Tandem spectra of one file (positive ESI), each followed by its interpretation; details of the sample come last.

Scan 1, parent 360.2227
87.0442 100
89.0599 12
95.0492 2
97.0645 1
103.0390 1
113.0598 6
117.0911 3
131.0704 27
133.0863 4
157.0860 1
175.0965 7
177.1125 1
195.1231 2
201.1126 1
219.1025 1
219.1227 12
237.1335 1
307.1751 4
Ion formula probably C14H34NO9+. Another ion of the same compound would help confirm this. Elutes at 168 s.
Peak assignments: 307.1751 C14H27O7+ (2 H2O + NH3 lost) | 175.0965 C8H15O4+ (C6H19NO5 lost) | 133.0863 C6H13O3+ | 131.0704 C6H11O3+ | 113.0598 C6H9O2+ | 89.0599 C4H9O2+ | 87.0442 C4H7O2+

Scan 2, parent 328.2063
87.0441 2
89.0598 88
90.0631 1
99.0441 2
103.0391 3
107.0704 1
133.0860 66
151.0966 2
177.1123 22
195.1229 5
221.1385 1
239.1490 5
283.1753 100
Tentatively heptaethylene glycol, OCCOCCOCCOCCOCCOCCOCCO (C14H30O8, [M+H]+). What was isolated is the M+1 isotope of that ion. Elutes at 168 s.

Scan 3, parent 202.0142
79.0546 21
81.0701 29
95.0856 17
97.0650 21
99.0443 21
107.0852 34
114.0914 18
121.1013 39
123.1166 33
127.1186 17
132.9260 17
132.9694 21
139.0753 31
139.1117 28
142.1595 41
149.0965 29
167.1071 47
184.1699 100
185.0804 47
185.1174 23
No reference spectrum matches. No confident formula. Elutes at 170 s.

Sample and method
Source given for the study: Ocean Environmental Samples
Acquired on: Q Exactive
Run details: method: Q Exactive LC-MS
Dataset: 220420 PlumesBlooms EnvMetabOrbi
Keywords: Ocean
